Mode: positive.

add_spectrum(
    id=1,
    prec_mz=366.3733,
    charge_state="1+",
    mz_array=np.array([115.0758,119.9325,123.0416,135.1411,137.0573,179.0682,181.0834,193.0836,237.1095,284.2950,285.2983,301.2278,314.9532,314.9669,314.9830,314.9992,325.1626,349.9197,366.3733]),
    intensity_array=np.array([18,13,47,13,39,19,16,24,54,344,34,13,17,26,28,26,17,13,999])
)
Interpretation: Ion formula probably C24H48NO+. Confidence 0.70. tR 547 s.
Assigned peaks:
366.3733 = C24H48NO+ precursor
284.2950 = C18H38NO+ loss of C6H10
Candidates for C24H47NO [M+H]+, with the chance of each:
N-cyclohexyloctadecanamide, CCCCCCCCCCCCCCCCCC(=O)NC1CCCCC1, p=35%
none of these, p=65%

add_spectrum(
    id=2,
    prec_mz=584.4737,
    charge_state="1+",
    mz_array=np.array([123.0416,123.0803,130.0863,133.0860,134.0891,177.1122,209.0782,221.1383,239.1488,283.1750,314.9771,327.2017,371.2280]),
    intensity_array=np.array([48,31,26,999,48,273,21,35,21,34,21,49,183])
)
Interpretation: Ion formula probably C30H66NO9+. Likely class: Organooxygen compounds. Confidence 0.66. tR 494 s.
Assigned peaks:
371.2280 = C16H35O9+
327.2017 = C14H31O8+
177.1122 = C8H17O4+
133.0860 = C6H13O3+
Candidates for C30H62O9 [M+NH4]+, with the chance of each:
CCCCCCCCCCCCCCOCCOCCOCCOCCOCCOCCOCCOCCO, p=47%
none of these, p=53%

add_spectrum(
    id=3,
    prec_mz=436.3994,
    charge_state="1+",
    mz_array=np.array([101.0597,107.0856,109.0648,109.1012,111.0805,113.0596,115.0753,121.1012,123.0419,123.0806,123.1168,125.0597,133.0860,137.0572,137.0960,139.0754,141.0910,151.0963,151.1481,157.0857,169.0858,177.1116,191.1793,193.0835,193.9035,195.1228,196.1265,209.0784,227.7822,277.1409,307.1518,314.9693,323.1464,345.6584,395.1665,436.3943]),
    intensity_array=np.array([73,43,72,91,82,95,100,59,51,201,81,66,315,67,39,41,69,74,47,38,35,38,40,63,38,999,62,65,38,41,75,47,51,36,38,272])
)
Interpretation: Tentatively 2-[2-[2-(2-hexadecoxyethoxy)ethoxy]ethoxy]ethanol, CCCCCCCCCCCCCCCCOCCOCCOCCOCCO or a related isomer (C24H50O5, [M+NH4]+). Likely class: Organooxygen compounds. Confidence 0.65. tR 497 s.
Assigned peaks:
195.1228 = C8H19O5+
191.1793 = C14H23+
151.1481 = C11H19+
151.0963 = C6H15O4+
141.0910 = C8H13O2+
139.0754 = C8H11O2+
125.0597 = C7H9O2+
123.1168 = C9H15+
123.0806 = C8H11O+
121.1012 = C9H13+
115.0753 = C6H11O2+
113.0596 = C6H9O2+
111.0805 = C7H11O+
109.1012 = C8H13+
109.0648 = C7H9O+
107.0856 = C8H11+
101.0597 = C5H9O2+
Candidates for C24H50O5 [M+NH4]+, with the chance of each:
2-[2-[2-(2-hexadecoxyethoxy)ethoxy]ethoxy]ethanol, CCCCCCCCCCCCCCCCOCCOCCOCCOCCO, p=65%
none of these, p=35%

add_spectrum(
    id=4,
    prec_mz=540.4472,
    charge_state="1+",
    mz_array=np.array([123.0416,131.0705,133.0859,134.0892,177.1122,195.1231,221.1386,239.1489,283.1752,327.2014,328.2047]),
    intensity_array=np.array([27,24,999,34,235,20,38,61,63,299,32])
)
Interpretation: Tentatively CCCCCCCCCCCCCCOCCOCCOCCOCCOCCOCCOCCO or a related isomer (C28H58O8, [M+NH4]+). Likely class: Organooxygen compounds. Confidence 0.51. tR 494 s.
Assigned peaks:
327.2014 = C14H31O8+
283.1752 = C12H27O7+
239.1489 = C10H23O6+
Candidates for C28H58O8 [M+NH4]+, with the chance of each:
CCCCCCCCCCCCCCOCCOCCOCCOCCOCCOCCOCCO, p=51%
CCCCCCCCCCCCC(C)OCCOCCOCCOCCOCCOCCOCCO (in silico), p=3%
none of these, p=46%

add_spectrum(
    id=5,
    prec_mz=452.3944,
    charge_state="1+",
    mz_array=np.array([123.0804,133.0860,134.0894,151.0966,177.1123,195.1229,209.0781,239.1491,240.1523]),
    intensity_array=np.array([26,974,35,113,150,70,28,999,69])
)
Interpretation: Likely formula C24H50O6 ([M+NH4]+, ion C24H54NO6+). Likely class: Organooxygen compounds. Confidence 0.75. tR 496 s.
Assigned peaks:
239.1491 = C10H23O6+
195.1229 = C8H19O5+
151.0966 = C6H15O4+
Candidates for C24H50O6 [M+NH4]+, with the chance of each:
CCCCCCCCCCCCCCOCCOCCOCCOCCOCCO, p=30%
CCCCCCCCCCCCC(C)OCCOCCOCCOCCOCCO (in silico), p=5%
none of these, p=65%

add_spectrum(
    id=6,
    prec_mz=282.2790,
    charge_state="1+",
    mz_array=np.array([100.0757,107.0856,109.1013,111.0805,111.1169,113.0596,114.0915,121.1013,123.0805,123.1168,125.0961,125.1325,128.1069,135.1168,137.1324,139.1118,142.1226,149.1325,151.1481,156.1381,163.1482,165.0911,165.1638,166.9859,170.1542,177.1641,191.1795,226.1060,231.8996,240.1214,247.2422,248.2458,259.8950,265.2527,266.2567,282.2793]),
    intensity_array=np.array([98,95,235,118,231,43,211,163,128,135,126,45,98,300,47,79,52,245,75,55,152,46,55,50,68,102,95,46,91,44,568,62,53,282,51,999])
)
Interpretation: Tentatively the lipid FA 18:1 amide (C18H35NO, [M+H]+). Confidence 0.51. tR 498 s.
Assigned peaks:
282.2793 = C18H36NO+ precursor
265.2527 = C18H33O+ loss of NH3
247.2422 = C18H31+ loss of H2O + NH3
170.1542 = C10H20NO+
165.1638 = C12H21+
156.1381 = C9H18NO+
151.1481 = C11H19+
149.1325 = C11H17+
142.1226 = C8H16NO+
139.1118 = C9H15O+
137.1324 = C10H17+
135.1168 = C10H15+
128.1069 = C7H14NO+
125.1325 = C9H17+
125.0961 = C8H13O+
123.1168 = C9H15+
123.0805 = C8H11O+
121.1013 = C9H13+
114.0915 = C6H12NO+
111.1169 = C8H15+
111.0805 = C7H11O+
109.1013 = C8H13+
107.0856 = C8H11+
100.0757 = C5H10NO+

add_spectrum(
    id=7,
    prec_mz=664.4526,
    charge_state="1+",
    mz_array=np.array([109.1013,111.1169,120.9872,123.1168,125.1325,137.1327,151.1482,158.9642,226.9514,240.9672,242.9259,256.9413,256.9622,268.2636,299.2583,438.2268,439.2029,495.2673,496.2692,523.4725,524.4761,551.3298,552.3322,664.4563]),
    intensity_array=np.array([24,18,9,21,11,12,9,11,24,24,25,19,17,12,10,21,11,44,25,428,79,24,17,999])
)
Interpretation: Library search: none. No confident formula. By mass alone: 123.1168 C9H15+, 109.1013 C8H13+. tR 646 s.

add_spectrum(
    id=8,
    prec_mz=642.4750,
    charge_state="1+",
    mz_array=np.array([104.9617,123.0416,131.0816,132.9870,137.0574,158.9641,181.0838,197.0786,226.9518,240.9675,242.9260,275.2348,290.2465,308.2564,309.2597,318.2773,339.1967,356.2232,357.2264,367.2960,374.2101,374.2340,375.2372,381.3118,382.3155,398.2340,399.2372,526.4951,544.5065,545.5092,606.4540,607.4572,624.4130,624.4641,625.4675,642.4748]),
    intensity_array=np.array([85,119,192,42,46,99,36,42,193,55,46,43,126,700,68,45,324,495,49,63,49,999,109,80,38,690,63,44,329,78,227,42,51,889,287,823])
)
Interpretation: Likely formula C34H69NO6S ([M+Na]+, ion C34H69NNaO6S+). Likely class: Fatty Acyls. Another ion of the same compound would help confirm this. Confidence 0.86. tR 645 s.
Assigned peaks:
642.4748 = C34H69NNaO6S+ precursor
624.4641 = C34H67NNaO5S+ loss of H2O
544.5065 = C34H67NNaO2+ loss of H2O4S
398.2340 = C19H37NNaO4S+
374.2340 = C17H37NNaO4S+
356.2232 = C17H35NNaO3S+
318.2773 = C19H37NNaO+
308.2564 = C17H35NNaO2+
290.2465 = C17H33NNaO+
275.2348 = C17H32NaO+
197.0786 = C8H14NaO4+
137.0574 = C6H10NaO2+
123.0416 = C5H8NaO2+
104.9617 = H2NaO3S+

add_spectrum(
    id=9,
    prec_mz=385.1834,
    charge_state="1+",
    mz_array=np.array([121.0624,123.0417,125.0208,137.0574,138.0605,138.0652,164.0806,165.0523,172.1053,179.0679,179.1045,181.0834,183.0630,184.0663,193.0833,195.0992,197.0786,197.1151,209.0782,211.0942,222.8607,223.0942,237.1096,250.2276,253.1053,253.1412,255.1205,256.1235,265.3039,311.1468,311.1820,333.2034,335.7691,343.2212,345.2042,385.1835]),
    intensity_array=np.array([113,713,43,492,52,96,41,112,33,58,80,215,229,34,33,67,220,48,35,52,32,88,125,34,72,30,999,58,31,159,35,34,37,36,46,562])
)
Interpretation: Ion formula probably C17H30NaO8+. Confidence 0.60. tR 599 s.
Assigned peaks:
385.1835 = C17H30NaO8+ precursor
311.1468 = C14H24NaO6+ loss of C3H6O2
255.1205 = C11H20NaO5+
253.1053 = C11H18NaO5+
237.1096 = C11H18NaO4+
223.0942 = C10H16NaO4+
211.0942 = C9H16NaO4+
197.1151 = C9H18NaO3+
197.0786 = C8H14NaO4+
195.0992 = C9H16NaO3+
183.0630 = C7H12NaO4+
181.0834 = C8H14NaO3+
179.1045 = C9H16NaO2+
179.0679 = C8H12NaO3+
165.0523 = C7H10NaO3+
137.0574 = C6H10NaO2+
125.0208 = C4H6NaO3+
123.0417 = C5H8NaO2+
121.0624 = C6H10NaO+

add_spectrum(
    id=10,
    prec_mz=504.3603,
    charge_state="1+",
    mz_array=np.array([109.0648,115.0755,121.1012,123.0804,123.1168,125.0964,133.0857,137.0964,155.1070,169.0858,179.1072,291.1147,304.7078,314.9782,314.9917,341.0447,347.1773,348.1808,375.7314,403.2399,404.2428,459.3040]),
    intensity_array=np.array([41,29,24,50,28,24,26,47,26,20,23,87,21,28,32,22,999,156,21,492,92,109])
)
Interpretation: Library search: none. No confident formula. Neutral losses: C2H7N to 459.3040. By mass alone: 123.0804 C8H11O+. tR 528 s.

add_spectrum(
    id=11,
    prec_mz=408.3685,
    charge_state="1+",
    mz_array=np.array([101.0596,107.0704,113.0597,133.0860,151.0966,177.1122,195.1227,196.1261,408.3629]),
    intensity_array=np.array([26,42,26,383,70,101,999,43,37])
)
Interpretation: Tentatively 2-[2-[2-(2-tetradecoxyethoxy)ethoxy]ethoxy]ethanol, CCCCCCCCCCCCCCOCCOCCOCCOCCO or a related isomer (C22H46O5, [M+NH4]+). Likely class: Organooxygen compounds. Confidence 0.69. tR 497 s.
Assigned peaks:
195.1227 = C8H19O5+
151.0966 = C6H15O4+
107.0704 = C4H11O3+
Candidates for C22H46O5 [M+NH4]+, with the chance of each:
2-[2-[2-(2-tetradecoxyethoxy)ethoxy]ethoxy]ethanol, CCCCCCCCCCCCCCOCCOCCOCCOCCO, p=69%
none of these, p=31%

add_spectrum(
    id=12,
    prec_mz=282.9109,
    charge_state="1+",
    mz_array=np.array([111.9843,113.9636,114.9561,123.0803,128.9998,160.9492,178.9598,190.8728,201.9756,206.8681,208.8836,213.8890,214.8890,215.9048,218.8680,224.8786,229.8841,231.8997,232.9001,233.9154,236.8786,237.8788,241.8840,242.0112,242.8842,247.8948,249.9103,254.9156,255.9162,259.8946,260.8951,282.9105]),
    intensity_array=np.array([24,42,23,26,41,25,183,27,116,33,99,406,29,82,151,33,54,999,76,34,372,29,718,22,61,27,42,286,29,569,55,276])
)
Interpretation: Reads as inorganic or metal-containing ion. Confidence 0.80. tR 656 s.

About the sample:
Source: Mycobacterium sp. BK086
Acquired on: Q Exactive
Material: culture supernatant
Method: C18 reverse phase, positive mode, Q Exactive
Medium: R2A
Extract: methanol-water (1:1)
Strain: Mycobacterium sp. BK086
Data set: Populus trees 153 microbial isolates
Repository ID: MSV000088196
